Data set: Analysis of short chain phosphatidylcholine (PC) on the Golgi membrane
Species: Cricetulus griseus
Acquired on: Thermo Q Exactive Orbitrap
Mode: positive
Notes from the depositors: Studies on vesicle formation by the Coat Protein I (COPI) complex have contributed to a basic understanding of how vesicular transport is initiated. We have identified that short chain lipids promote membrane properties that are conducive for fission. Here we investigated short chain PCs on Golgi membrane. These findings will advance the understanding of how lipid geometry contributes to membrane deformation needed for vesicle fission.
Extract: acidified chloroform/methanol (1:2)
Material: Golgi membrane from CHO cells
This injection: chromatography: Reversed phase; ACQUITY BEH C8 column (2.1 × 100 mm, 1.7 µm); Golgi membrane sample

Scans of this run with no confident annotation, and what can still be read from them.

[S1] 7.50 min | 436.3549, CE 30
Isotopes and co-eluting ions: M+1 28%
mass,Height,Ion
436.354,100,precursor
86.097,70,C5H12N+
125.000,60,C2H6O4P+
184.073,46,C5H15NO4P+
60.082,20,C3H10N+
109.101,14,C8H13+
95.086,11,C7H11+
69.071,10,C5H9+
89.060,10,
123.117,9,
Assignment: Likely formula C23H50NO4P ([M+H]+, ion C23H51NO4P+). Class: Organonitrogen compounds.
Structure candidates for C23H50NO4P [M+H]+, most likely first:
  2-[hydroxy(octadecoxy)phosphoryl]oxyethyl-trimethylazanium, CCCCCCCCCCCCCCCCCCOP(=O)([O-])OCC[N+](C)(C)C: 48%
  something else: 52%

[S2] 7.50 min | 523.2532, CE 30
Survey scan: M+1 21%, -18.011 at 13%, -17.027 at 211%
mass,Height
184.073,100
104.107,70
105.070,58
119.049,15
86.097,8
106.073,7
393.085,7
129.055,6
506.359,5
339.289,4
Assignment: By mass alone: 129.055 C6H9O3+, 105.070 C8H9+, 104.107 C5H14NO+, 86.097 C5H12N+. Possible markers: 104.107 (choline). Formula: undetermined. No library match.

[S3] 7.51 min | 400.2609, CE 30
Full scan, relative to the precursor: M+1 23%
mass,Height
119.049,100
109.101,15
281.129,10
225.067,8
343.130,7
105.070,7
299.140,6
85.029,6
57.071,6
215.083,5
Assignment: Ranked ion formulas (unconfirmed): C21H39NO4P+, score 0.67. If C21H39NO4P+: peaks explained: 215.083 C10H16O3P+, 119.049 C8H7O+, 109.101 C8H13+, 105.070 C8H9+, 57.071 C4H9+. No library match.

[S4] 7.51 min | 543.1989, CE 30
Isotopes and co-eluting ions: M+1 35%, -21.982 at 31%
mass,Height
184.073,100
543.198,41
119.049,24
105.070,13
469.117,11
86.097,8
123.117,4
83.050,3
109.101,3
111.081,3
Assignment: By mass alone: 105.070 C8H9+, 86.097 C5H12N+. Ranked ion formulas (unconfirmed): C31H28N4NaO4+, score 0.34. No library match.

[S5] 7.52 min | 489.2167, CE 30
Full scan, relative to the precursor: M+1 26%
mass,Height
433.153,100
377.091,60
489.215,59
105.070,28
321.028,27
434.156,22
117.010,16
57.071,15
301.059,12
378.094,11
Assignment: By mass alone: 105.070 C8H9+. Formula: undetermined. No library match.

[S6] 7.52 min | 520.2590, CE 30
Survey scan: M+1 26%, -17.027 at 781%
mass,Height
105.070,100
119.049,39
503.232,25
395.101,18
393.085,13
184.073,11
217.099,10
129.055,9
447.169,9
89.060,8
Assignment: By mass alone: 129.055 C6H9O3+, 105.070 C8H9+, 89.060 C4H9O2+. Formula: undetermined. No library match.

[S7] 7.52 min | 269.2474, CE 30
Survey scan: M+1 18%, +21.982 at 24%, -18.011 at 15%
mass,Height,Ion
109.101,100,C8H13+
69.071,83,C5H9+
95.086,66,C7H11+
123.117,62,
83.086,56,C6H11+
97.102,50,C7H13+
81.070,44,C6H9+
57.071,44,C4H9+
137.132,34,C10H17+
111.117,34,C8H15+
Assignment: Likely formula C17H32O2 ([M+H]+, ion C17H33O2+).
Structure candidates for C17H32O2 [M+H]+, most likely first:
  CC(O)CC1C(C)(O)CCC2C(C)(C)CCCC21C: 16%
  something else: 84%

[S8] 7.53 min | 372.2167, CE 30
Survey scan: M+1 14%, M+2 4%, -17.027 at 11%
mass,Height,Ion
271.145,100,
119.049,83,C8H7O+
287.140,73,
109.101,67,C8H13+
105.070,60,C8H9+
57.071,50,C4H9+
195.138,49,C12H19O2+
95.086,41,C7H11+
123.117,38,
69.071,36,C5H9+
Assignment: Tentative composition C22H30NO4+.

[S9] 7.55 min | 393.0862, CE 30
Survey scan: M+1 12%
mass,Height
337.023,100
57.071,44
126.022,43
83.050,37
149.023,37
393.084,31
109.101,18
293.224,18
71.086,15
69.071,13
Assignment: By mass alone: 109.101 C8H13+, 83.050 C5H7O+, 71.086 C5H11+, 69.071 C5H9+. Formula: undetermined. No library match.

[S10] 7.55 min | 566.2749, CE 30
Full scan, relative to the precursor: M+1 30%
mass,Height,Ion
119.049,100,C8H7O+
105.070,48,C8H9+
89.060,22,
395.100,14,C21H17NO7+•
133.086,11,
265.107,11,C14H17O5+
120.053,10,
451.166,7,
135.044,6,C8H7O2+
60.082,6,
Assignment: Likely formula C32H36O8 ([M+NH4]+, ion C32H40NO8+).

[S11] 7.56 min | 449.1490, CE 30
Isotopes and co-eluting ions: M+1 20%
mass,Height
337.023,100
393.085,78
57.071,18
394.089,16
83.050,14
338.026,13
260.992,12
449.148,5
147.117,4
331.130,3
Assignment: By mass alone: 83.050 C5H7O+. Formula: undetermined. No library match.

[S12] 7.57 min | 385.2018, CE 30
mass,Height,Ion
119.049,100,C8H7O+
105.070,67,C8H9+
331.130,43,
104.071,31,
215.143,24,C15H19O+
57.071,22,C4H9+
313.119,21,
129.055,20,C6H9O3+
175.015,17,
111.044,16,C6H7O2+
Assignment: Tentative composition C18H34NaO5S+. This ion alone may not settle the call. The spectrum may be mixed.

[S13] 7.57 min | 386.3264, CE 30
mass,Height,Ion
105.070,100,C8H9+
119.049,67,C8H7O+
331.130,65,
104.071,29,C4H10NO2+
175.015,28,
215.143,20,
57.071,19,C4H9+
83.050,17,C5H7O+
313.119,16,
129.055,15,C6H9O3+
Assignment: Tentative composition C22H44NO4+. The call may need more than this one scan. The spectrum may be mixed.

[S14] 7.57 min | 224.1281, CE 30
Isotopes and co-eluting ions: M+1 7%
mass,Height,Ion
224.128,100,precursor
165.054,46,C9H9O3+
121.065,13,C8H9O+
109.101,12,C8H13+
93.070,12,C7H9+
58.066,12,C3H8N+
95.086,12,C7H11+
69.071,12,C5H9+
57.071,11,C4H9+
83.086,10,C6H11+
Assignment: Tentative composition C12H18NO3+.

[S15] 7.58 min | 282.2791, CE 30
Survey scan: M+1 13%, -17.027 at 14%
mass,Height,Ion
119.049,100,
282.279,58,precursor
69.071,56,C5H9+
95.086,55,C7H11+
71.086,55,C5H11+
109.101,52,C8H13+
83.086,50,C6H11+
57.071,43,C4H9+
123.117,43,
97.102,31,C7H13+
Assignment: The ion is C18H36NO+.

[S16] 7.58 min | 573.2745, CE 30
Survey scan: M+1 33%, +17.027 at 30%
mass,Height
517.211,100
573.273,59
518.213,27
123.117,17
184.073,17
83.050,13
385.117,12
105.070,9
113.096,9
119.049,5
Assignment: By mass alone: 113.096 C7H13O+, 105.070 C8H9+, 83.050 C5H7O+. Formula: undetermined. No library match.

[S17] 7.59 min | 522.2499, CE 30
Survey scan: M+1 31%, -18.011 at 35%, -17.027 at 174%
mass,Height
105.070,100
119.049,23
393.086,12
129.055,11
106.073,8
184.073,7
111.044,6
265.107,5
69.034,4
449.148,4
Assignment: By mass alone: 129.055 C6H9O3+, 111.044 C6H7O2+, 105.070 C8H9+. Formula: undetermined. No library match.

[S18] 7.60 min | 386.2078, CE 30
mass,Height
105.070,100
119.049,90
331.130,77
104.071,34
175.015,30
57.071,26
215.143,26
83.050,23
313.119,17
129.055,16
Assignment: By mass alone: 129.055 C6H9O3+, 105.070 C8H9+, 104.071 C4H10NO2+, 83.050 C5H7O+. Formula: undetermined. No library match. The spectrum may be mixed.

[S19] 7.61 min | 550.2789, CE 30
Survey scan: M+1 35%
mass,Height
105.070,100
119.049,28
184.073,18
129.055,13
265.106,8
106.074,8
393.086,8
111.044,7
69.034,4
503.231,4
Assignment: By mass alone: 129.055 C6H9O3+, 111.044 C6H7O2+, 105.070 C8H9+. Formula: undetermined. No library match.

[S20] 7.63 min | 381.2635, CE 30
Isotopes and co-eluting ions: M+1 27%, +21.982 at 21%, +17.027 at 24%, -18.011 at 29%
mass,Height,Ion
109.101,100,C8H13+
119.049,26,C8H7O+
111.044,15,C6H7O2+
110.105,12,
85.065,9,C5H9O+
195.138,9,C12H19O2+
57.071,7,C4H9+
67.055,6,C5H7+
127.112,6,C8H15O+
123.117,4,
Assignment: Tentative composition C22H37O5+.

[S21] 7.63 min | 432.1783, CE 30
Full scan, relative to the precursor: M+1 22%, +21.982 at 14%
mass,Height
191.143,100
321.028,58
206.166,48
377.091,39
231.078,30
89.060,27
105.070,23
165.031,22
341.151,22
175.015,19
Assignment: By mass alone: 105.070 C8H9+, 89.060 C4H9O2+. Possible markers: 89.060 (polyethylene glycol unit). Formula: undetermined. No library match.

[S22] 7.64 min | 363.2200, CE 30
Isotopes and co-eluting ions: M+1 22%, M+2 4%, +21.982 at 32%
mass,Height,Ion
73.029,100,C3H5O2+
105.001,88,C3H5O2S+
57.071,61,C4H9+
71.086,51,C5H11+
85.102,35,C6H13+
177.021,14,C6H9O4S+
55.019,12,C3H3O+
109.101,6,C8H13+
123.011,5,C3H7O3S+
99.117,5,C7H15+
Assignment: Tentative composition C18H35O5S+.
Structure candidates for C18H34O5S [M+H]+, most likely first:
  CCCCCCCCCCCCOC(=O)CCS(=O)CCC(=O)O (in silico): 17%
  something else: 83%

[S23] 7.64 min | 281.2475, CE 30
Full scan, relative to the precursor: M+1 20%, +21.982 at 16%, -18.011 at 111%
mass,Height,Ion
119.049,100,
69.071,83,C5H9+
109.101,78,C8H13+
71.086,71,C5H11+
95.086,64,C7H11+
97.101,52,C7H13+
123.117,51,
83.086,49,C6H11+
57.071,48,C4H9+
81.070,45,C6H9+
Assignment: The ion is C18H33O2+.

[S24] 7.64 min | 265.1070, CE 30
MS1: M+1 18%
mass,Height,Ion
119.049,100,C8H7O+
69.034,50,C4H5O+
83.050,46,C5H7O+
123.117,35,
109.101,33,C8H13+
95.086,32,C7H11+
111.044,31,C6H7O2+
81.070,26,C6H9+
129.055,25,C6H9O3+
121.101,25,C9H13+
Assignment: Tentative composition C14H17O5+.

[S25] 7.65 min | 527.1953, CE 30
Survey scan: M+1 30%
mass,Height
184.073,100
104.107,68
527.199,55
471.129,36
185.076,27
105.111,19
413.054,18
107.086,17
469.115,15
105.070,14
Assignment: By mass alone: 107.086 C8H11+, 105.070 C8H9+, 104.107 C5H14NO+. Possible markers: 104.107 (choline). Formula: undetermined. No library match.

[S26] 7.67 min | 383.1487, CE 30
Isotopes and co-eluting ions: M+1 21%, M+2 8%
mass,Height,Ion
119.049,100,C8H7O+
111.044,36,C6H7O2+
109.101,23,C8H13+
129.055,15,C6H9O3+
83.050,10,C5H7O+
85.065,10,C5H9O+
69.034,9,C4H5O+
105.070,6,C8H9+
121.065,5,C8H9O+
120.053,5,
Assignment: Likely formula C22H22O6 ([M+H]+, ion C22H23O6+).
Structure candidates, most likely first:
  Cc1ccc(C(=O)OC2COC3C(OC(=O)c4ccc(C)cc4)COC23)cc1 as [M+H]+: 23%
  Cc1ccc(C(=O)OC2OC3COC(c4ccc(C)cc4)OC3C(O)C2O)cc1 as [M+H-H2O]+: 4%
  Cc1ccccc1C(=O)OC1COC2C(OC(=O)c3ccccc3C)COC12 as [M+H]+: 4%
  Cc1ccc(C(=O)OC2COC3C2OC2OC(c4ccc(C)cc4)OC23)cc1 as [M+H]+ (in silico): 3%
  something else: 66%

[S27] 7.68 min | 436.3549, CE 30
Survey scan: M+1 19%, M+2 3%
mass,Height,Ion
436.354,100,precursor
86.097,67,C5H12N+
125.000,59,C2H6O4P+
184.073,56,C5H15NO4P+
60.082,23,C3H10N+
109.101,13,C8H13+
87.045,12,
123.117,11,
119.049,5,C8H7O+
121.101,4,C9H13+
Assignment: Likely formula C23H50NO4P ([M+H]+, ion C23H51NO4P+).
Structure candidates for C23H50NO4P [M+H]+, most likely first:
  2-[hydroxy(octadecoxy)phosphoryl]oxyethyl-trimethylazanium, CCCCCCCCCCCCCCCCCCOP(=O)([O-])OCC[N+](C)(C)C: 48%
  something else: 52%

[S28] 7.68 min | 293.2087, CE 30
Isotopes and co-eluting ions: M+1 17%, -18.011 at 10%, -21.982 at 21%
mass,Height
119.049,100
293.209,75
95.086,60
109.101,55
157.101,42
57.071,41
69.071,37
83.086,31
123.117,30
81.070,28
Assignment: By mass alone: 109.101 C8H13+, 95.086 C7H11+, 83.086 C6H11+, 81.070 C6H9+, 69.071 C5H9+. Ranked ion formulas (unconfirmed): C16H30NaO3+, score 0.36. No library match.

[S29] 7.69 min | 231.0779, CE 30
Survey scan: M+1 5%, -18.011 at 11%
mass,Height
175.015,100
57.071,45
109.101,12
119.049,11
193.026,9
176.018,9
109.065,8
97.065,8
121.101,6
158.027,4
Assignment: Precursor loses C4H8 to 175.015. By mass alone: 121.101 C9H13+, 109.101 C8H13+, 109.065 C7H9O+, 97.065 C6H9O+. Formula: undetermined. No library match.

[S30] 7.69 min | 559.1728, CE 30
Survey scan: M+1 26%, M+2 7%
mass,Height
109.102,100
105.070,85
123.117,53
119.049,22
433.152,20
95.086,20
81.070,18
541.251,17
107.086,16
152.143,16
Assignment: By mass alone: 109.102 C8H13+, 107.086 C8H11+, 105.070 C8H9+, 95.086 C7H11+, 81.070 C6H9+. Ranked ion formulas (unconfirmed): C33H28NaO7+, score 0.31. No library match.

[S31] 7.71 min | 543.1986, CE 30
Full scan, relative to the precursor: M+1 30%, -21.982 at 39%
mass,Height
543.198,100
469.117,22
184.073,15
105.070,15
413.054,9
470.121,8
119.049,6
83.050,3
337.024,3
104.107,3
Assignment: By mass alone: 105.070 C8H9+, 104.107 C5H14NO+, 83.050 C5H7O+. Ranked ion formulas (unconfirmed): C31H28N4NaO4+, score 0.24. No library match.

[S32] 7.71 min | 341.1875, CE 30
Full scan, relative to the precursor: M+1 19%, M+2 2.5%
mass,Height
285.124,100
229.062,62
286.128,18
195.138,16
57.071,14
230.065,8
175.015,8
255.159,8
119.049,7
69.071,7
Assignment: By mass alone: 69.071 C5H9+. Formula: undetermined. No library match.

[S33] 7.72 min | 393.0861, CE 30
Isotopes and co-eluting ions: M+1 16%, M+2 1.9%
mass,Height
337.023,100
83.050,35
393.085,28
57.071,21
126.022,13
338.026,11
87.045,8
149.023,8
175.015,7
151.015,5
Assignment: By mass alone: 87.045 C4H7O2+, 83.050 C5H7O+. Formula: undetermined. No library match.

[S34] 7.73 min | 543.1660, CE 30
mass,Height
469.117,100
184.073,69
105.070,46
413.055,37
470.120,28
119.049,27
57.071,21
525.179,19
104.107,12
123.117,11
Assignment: By mass alone: 105.070 C8H9+, 104.107 C5H14NO+. Ranked ion formulas (unconfirmed): C30H27F3KN2O2+, score 0.11. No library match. The spectrum may be mixed.
